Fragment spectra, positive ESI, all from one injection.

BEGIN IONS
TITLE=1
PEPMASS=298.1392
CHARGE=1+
69.070 68 C5H9+
70.065 90 C4H8N+
72.081 54 C4H10N+
81.070 87 C6H9+
84.081 176 C5H10N+
85.029 95 C4H5O2+
86.097 409 C5H12N+
89.060 55 C4H9O2+
93.070 57 C7H9+
95.049 73 C6H7O+
95.085 54 C7H11+
108.011 66
109.101 53 C8H13+
123.092 55 C7H11N2+
125.006 57
126.022 999
151.087 82 C8H11N2O+
151.123 49 C9H15N2+
155.045 56 C6H7N2O3+
159.117 50 C12H15+
179.081 231 C9H11N2O2+
197.092 357 C9H13N2O3+
236.139 49 C12H18N3O2+
252.134 93 C12H18N3O3+
271.144 104
279.210 65
280.129 50 C13H18N3O4+
298.139 411 C13H20N3O5+ (precursor)
END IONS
Best ion formula, uncertain: C13H20N3O5+. Estimated probability 0.57. Retention 188 s.

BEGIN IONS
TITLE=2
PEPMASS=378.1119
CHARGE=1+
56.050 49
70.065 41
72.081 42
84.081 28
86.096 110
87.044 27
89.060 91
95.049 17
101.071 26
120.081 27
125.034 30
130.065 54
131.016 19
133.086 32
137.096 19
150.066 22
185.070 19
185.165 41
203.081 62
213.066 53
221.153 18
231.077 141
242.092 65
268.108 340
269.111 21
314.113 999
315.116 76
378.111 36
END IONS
Tentative formulas, best first: C17H20N3O5S+ 0.65. If right, neutral C17H19N3O5S, [M+H]+. Under C17H20N3O5S+: main product ions: 314.113 C16H16N3O4+, 268.108 C15H14N3O2+, 242.092 C13H12N3O2+, 231.077 C12H11N2O3+, 213.066 C12H9N2O2+, 203.081 C11H11N2O2+, 130.065 C9H8N+, 86.096 C5H12N+, 72.081 C4H10N+, 70.065 C4H8N+, 56.050 C3H6N+. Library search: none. Retention 189 s.

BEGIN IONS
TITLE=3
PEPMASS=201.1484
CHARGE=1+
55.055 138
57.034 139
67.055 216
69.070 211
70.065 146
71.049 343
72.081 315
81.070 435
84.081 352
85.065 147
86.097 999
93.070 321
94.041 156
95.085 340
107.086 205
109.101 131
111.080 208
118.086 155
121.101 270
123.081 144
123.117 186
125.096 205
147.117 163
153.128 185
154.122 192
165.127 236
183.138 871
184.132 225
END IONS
Neutral losses: H2O to 183.138, 2 H2O to 165.127, 3 H2O to 147.117. By mass alone: 153.128 C10H17O+, 125.096 C8H13O+, 123.117 C9H15+, 111.080 C7H11O+, 109.101 C8H13+, 95.085 C7H11+, 85.065 C5H9O+, 81.070 C6H9+, 71.049 C4H7O+, 69.070 C5H9+, 67.055 C5H7+, 57.034 C3H5O+, 55.055 C4H7+. Formula: undetermined. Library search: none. Retention 189 s.

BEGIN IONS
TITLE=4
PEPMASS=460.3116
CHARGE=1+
70.065 36
72.081 33
73.029 12
73.065 482 C4H9O+ from *CCOCC
74.068 11
81.070 10
84.081 34
86.097 90
87.044 70 C4H7O2+
89.060 999 C4H9O2+
90.063 31
93.070 13
95.049 20
107.070 19
107.086 10
117.091 571 C6H13O2+ from *CCOCCOCC
118.094 16
130.086 12
131.070 22
133.086 536
134.089 30
161.117 147 C8H17O3+ from *CCOCCOCCOCC
175.096 12
177.112 132 C8H17O4+
201.124 10
221.139 20
443.285 49 C20H43O10+
447.348 31
END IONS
[M+NH4]+ of C20H42O10, probably PEG-10EO, CCOCCOCCOCCOCCOCCOCCOCCOCCOCCO. Likely class: Organooxygen compounds. Estimated probability 0.74. Retention 190 s.
Candidates for C20H42O10 [M+NH4]+, with the chance of each: PEG-10EO, CCOCCOCCOCCOCCOCCOCCOCCOCCOCCO (0.74); something else (0.26)

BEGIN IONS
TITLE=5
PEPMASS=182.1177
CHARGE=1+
55.055 63 C4H7+
56.965 69
57.070 127 C4H9+
69.070 191 C5H9+
72.081 999 C4H10N+
82.065 106 C5H8N+
84.081 77 C5H10N+
86.096 220 C5H12N+
94.041 69
96.081 76 C6H10N+
100.076 95 C5H10NO+
113.964 463
114.055 646 C5H8NO2+
126.055 61 C6H8NO2+
131.974 192
136.076 132 C8H10NO+
136.112 113 C9H14N+
138.128 108 C9H16N+
140.071 67 C7H10NO2+
141.959 81
145.063 62
156.138 78
159.969 79
164.107 209 C10H14NO+
164.143 106
168.037 82
176.981 106
182.118 405 C10H16NO2+ (precursor)
END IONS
Composition C10H16NO2+; not identified further. This scan alone may not settle the call. Estimated probability 0.91. Retention 190 s.

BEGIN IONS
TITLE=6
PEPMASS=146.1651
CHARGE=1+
56.965 18
58.066 59 C3H8N+
60.045 13
69.070 25
72.045 41
72.081 999 C4H10N+ from *CCCCN
73.084 27
75.092 78 C3H11N2+
81.034 18
83.049 19
84.081 105
84.960 13
86.060 13
86.096 247 C5H12N+
87.100 23
99.044 33
100.076 16
100.112 17
112.112 271
118.065 29
122.019 13
123.964 24
128.070 13
128.107 173
129.111 24
129.139 142 C7H17N2+
130.086 24
146.165 115 C7H20N3+ (precursor)
END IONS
[M+H]+ of C7H19N3, probably spermidine, NCCCCNCCCN. Estimated probability 0.80. Retention 191 s.
Candidates for C7H19N3 [M+H]+, with the chance of each: spermidine, NCCCCNCCCN (0.80); something else (0.20)

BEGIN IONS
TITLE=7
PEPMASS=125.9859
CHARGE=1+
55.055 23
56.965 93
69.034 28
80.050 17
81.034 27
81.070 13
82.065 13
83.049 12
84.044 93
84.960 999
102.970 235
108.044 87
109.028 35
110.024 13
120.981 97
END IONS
Likely calcium adduct ion: CaC3H4NO2+. Estimated probability 0.65. Retention 191 s.

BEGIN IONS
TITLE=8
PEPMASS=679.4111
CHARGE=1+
73.065 22
87.044 176 C4H7O2+
89.060 999 C4H9O2+ from *CCOCCO
90.063 17
107.070 14
117.091 18
131.070 45 C6H11O3+
133.086 496
134.089 14
146.165 17
175.096 20
177.112 95 C8H17O4+ from *CCOCCOCCOCCO
447.347 14
END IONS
[M+H]+ of C30H62O16, probably HO-PEG15-OH, OCCOCCOCCOCCOCCOCCOCCOCCOCCOCCOCCOCCOCCOCCOCCO. Estimated probability 0.86. Retention 192 s.
Candidates for C30H62O16 [M+H]+, with the chance of each: HO-PEG15-OH, OCCOCCOCCOCCOCCOCCOCCOCCOCCOCCOCCOCCOCCOCCOCCO (0.86); something else (0.14)

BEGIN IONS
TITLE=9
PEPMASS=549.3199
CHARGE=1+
85.065 62 C5H9O+
86.096 89 C5H12N+
89.060 99 C4H9O2+
95.086 67 C7H11+
121.101 61 C9H13+
126.022 739 C2H8NO3S+
157.101 142 C12H13+
159.117 103 C12H15+
183.117 85 C14H15+
185.132 62 C14H17+
197.132 109 C15H17+
199.148 94 C15H19+
208.064 197 C7H14NO4S+
209.132 167
211.148 133 C16H19+
223.148 83
225.164 121 C17H21+
227.143 190 C16H19O+
235.148 206
253.158 184
317.226 453 C16H33N2O2S+
335.236 999
336.240 103
353.247 100
460.251 899 C26H38NO4S+
461.255 123
478.262 397 C26H40NO5S+
496.272 156 C26H42NO6S+
END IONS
Best ion formula, uncertain: C26H49N2O8S+. This spectrum alone may not be enough to confirm it. Estimated probability 0.57. Retention 192 s.

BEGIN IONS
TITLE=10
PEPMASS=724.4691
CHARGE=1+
67.055 16
73.065 28
79.054 42 C6H7+
81.034 53 C5H5O+
81.070 24
83.049 41 C5H7O+
87.044 181 C4H7O2+
89.060 999 C4H9O2+
90.063 16
91.054 25
93.070 24
95.049 28
95.085 15
97.065 16
103.039 95 C4H7O3+
105.070 22
107.049 15
107.070 15
117.091 20
119.086 15
131.070 52 C6H11O3+
131.085 25
133.086 579
134.089 16
175.097 26
177.112 141 C8H17O4+
221.138 18
447.346 29
END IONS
Best ion formula, uncertain: C32H70NO16+. Estimated probability 0.51. Retention 193 s.
Candidates for C32H66O16 [M+NH4]+, with the chance of each: OCCOCCOCCOCCOCCOCCOCCOCCCCOCCOCCOCCOCCOCCOCCOCCO (in silico) (0.08); CCOCCOCCOCCOCCOCCOCCOCCOCCOCCOCCOCCOCCOCCOCCOCCO (0.07); something else (0.85)

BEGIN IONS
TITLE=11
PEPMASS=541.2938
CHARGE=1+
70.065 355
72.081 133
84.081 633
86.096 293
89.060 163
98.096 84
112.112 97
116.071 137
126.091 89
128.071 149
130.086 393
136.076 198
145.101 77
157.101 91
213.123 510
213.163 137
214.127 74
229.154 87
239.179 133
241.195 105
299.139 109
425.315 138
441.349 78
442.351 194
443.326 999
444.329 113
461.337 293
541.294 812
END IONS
Neutral losses: SO3 to 461.337. Tentative formulas, best first: C27H45N2O7S+ 0.73. Under C27H45N2O7S+: fragment formulas: 461.337 C27H45N2O4+, 443.326 C27H43N2O3+, 241.195 C18H25+, 239.179 C18H23+, 229.154 C11H21N2O3+, 213.163 C16H21+, 213.123 C10H17N2O3+, 157.101 C12H13+, 145.101 C11H13+, 136.076 C8H10NO+, 130.086 C6H12NO2+, 128.071 C6H10NO2+, 126.091 C7H12NO+, 116.071 C5H10NO2+, 112.112 C7H14N+, 98.096 C6H12N+, 86.096 C5H12N+, 84.081 C5H10N+, 72.081 C4H10N+, 70.065 C4H8N+. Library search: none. Retention 193 s.

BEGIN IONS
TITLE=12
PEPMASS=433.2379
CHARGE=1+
60.081 192 C3H10N+
67.055 40 C5H7+
69.070 40
70.065 39
81.070 93 C6H9+
84.081 70 C5H10N+
85.028 999 C4H5O2+
86.096 85 C5H12N+
87.044 160 C4H7O2+
89.060 170 C4H9O2+
95.049 33
107.085 57 C8H11+
109.101 96 C8H13+
121.101 53 C9H13+
122.027 61 C3H8NO2S+
123.117 84 C9H15+
130.086 200 C6H12NO2+
133.086 75
133.101 51
144.102 198 C7H14NO2+
151.112 109 C10H15O+
169.122 82 C10H17O2+
171.102 33
189.164 36
230.121 36
235.169 46 C15H23O2+
253.143 248 C14H21O4+
433.236 502 C20H37N2O6S+ (precursor)
END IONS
Ion C20H37N2O6S+, likely [M+H]+ of C20H36N2O6S; structure open. Estimated probability 0.90. Retention 193 s.
Candidates for C20H36N2O6S [M+H]+, with the chance of each: CCCCCC=CC(CC(=O)OC(CC(=O)[O-])C[N+](C)(C)C)SCC(N)C(=O)O (in silico) (0.14); CCCCCC=CC(CC(=O)OC(CCC(=O)[O-])[N+](C)(C)C)SCC(N)C(=O)O (in silico) (0.03); something else (0.83)

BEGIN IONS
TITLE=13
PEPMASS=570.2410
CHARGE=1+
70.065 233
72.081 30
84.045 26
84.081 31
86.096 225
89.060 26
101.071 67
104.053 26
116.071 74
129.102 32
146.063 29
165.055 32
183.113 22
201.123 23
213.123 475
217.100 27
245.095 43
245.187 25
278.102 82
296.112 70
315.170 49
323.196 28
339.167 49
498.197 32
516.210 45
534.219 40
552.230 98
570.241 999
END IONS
Neutral losses: H2O to 552.230. By mass alone: 129.102 C6H13N2O+, 116.071 C5H10NO2+, 101.071 C4H9N2O+, 89.060 C4H9O2+, 86.096 C5H12N+, 84.081 C5H10N+, 84.045 C4H6NO+, 72.081 C4H10N+, 70.065 C4H8N+. Possible markers: 86.096 (leucine or isoleucine immonium), 70.065 (proline immonium). Tentative formulas, best first: C25H40N5O6S2+ 0.23. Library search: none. Retention 194 s.

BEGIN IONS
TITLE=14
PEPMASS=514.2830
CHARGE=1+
70.065 100 C4H8N+
86.096 193 C5H12N+
89.060 267
93.070 83 C7H9+
126.022 941 C2H8NO3S+
133.086 127
145.101 91 C11H13+
157.101 177 C12H13+
159.117 140 C12H15+
183.117 115 C14H15+
185.132 82 C14H17+
197.132 144 C15H17+
199.148 112 C15H19+
208.064 182 C7H14NO4S+
209.132 218 C16H17+
211.148 164 C16H19+
223.148 94 C17H19+
225.164 134 C17H21+
227.143 203 C16H19O+
229.157 93
235.148 242 C18H19+
253.158 218 C18H21O+
317.226 438 C24H29+
335.236 999 C24H31O+
336.239 107
353.247 105 C24H33O2+
460.252 490 C26H38NO4S+
478.263 136 C26H40NO5S+
END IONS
[M+H]+ of C26H43NO7S; best candidate, uncertain: 7-oxo-taurodeoxycholate, CC(CCC(=O)NCCS(=O)(=O)O)C1CCC2C3C(=O)CC4CC(O)CCC4(C)C3CC(O)C12C. Likely class: Steroids and steroid derivatives. Estimated probability 0.53. Retention 194 s.
Candidates for C26H43NO7S [M+H]+, with the chance of each: 7-oxo-taurodeoxycholate, CC(CCC(=O)NCCS(=O)(=O)O)C1CCC2C3C(=O)CC4CC(O)CCC4(C)C3CC(O)C12C (0.53); something else (0.47)

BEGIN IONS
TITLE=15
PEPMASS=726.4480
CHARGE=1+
59.050 90 C3H7O+
69.034 15
73.029 21
73.065 28
79.054 16
81.034 25
83.049 18
87.044 922 C4H7O2+
88.047 22
89.060 999 C4H9O2+
90.063 36
95.049 24
103.075 100 C5H11O2+
107.070 21
113.060 42 C6H9O2+
117.091 22
121.086 32
131.070 261 C6H11O3+
133.086 610
134.089 27
147.102 28
163.097 19
175.096 148 C8H15O4+
177.112 153 C8H17O4+
207.123 25
219.123 41 C10H19O5+
221.138 24
447.347 32
END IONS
Ion C31H68NO17+, likely [M+NH4]+ of C31H64O17; structure open. Estimated probability 0.71. Retention 194 s.

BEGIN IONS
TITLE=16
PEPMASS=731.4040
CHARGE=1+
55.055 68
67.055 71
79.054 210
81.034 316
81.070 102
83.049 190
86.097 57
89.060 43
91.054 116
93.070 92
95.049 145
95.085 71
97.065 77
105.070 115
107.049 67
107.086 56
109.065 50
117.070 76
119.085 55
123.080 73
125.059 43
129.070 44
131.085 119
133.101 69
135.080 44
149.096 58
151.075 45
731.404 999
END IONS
By mass alone: 149.096 C10H13O+, 135.080 C9H11O+, 131.085 C10H11+, 129.070 C10H9+, 123.080 C8H11O+, 119.085 C9H11+, 117.070 C9H9+, 109.065 C7H9O+, 107.086 C8H11+, 107.049 C7H7O+, 105.070 C8H9+, 97.065 C6H9O+, 95.085 C7H11+, 95.049 C6H7O+, 93.070 C7H9+, 91.054 C7H7+, 89.060 C4H9O2+, 86.097 C5H12N+, 83.049 C5H7O+, 81.070 C6H9+, 81.034 C5H5O+, 79.054 C6H7+, 67.055 C5H7+, 55.055 C4H7+. Possible markers: 91.054 (benzyl or tropylium), 86.097 (leucine or isoleucine immonium). Formula: undetermined. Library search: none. Retention 195 s.

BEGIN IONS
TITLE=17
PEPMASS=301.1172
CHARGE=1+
70.065 22
72.081 16
84.081 49 C5H10N+
86.096 83
89.060 38
95.049 21
102.091 16
121.065 21
136.076 16
163.077 17
180.102 19
210.092 43 C14H12NO+
212.107 20
227.082 77
227.118 168 C14H15N2O+
228.102 21
238.086 25
240.089 75
241.097 69 C14H13N2O2+
242.104 25
255.113 999 C15H15N2O2+
256.096 121 C15H14NO3+
256.117 49
257.128 24
268.084 19
283.107 93 C16H15N2O3+
284.087 17
301.118 104 C16H17N2O4+ (precursor)
END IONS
Ion C16H17N2O4+, likely [M+H]+ of C16H16N2O4; structure open. Estimated probability 0.83. Retention 195 s.

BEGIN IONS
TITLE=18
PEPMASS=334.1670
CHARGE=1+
70.065 130 C4H8N+
72.081 88 C4H10N+
79.054 156 C6H7+
81.070 192 C6H9+
84.081 187 C5H10N+
86.096 463 C5H12N+
88.039 105 C3H6NO2+
89.060 99 C4H9O2+
93.070 291 C7H9+
95.085 141 C7H11+
107.086 141 C8H11+
121.065 93 C8H9O+
122.027 257 C3H8NO2S+
125.059 116 C7H9O2+
127.076 141 C7H11O2+
133.101 150
135.081 92 C9H11O+
135.117 999 C10H15+
139.075 117 C8H11O2+
149.133 158 C11H17+
157.076 88
159.117 137 C12H15+
175.086 185
177.127 375 C12H17O+
195.138 422 C12H19O2+
221.092 159
316.162 264
334.167 100 C15H28NO5S+ (precursor)
END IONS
Best ion formula, uncertain: C15H28NO5S+. Estimated probability 0.63. Retention 196 s.

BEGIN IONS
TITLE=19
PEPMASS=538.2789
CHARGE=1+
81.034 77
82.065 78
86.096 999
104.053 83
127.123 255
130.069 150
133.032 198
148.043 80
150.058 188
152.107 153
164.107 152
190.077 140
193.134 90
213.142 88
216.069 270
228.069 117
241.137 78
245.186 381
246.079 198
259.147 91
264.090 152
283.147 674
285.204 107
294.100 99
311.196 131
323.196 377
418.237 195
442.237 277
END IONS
By mass alone: 164.107 C10H14NO+, 152.107 C9H14NO+, 127.123 C7H15N2+, 86.096 C5H12N+, 82.065 C5H8N+, 81.034 C5H5O+. Possible markers: 86.096 (leucine or isoleucine immonium). Formula: undetermined. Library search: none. Retention 196 s.

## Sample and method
Organism: Homo sapiens
Mass spectrometer: Q Exactive
Study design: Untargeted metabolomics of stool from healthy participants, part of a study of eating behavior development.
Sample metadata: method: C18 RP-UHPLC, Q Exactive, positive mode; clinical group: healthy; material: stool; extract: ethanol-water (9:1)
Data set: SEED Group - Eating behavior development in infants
Tags: Metabolomics
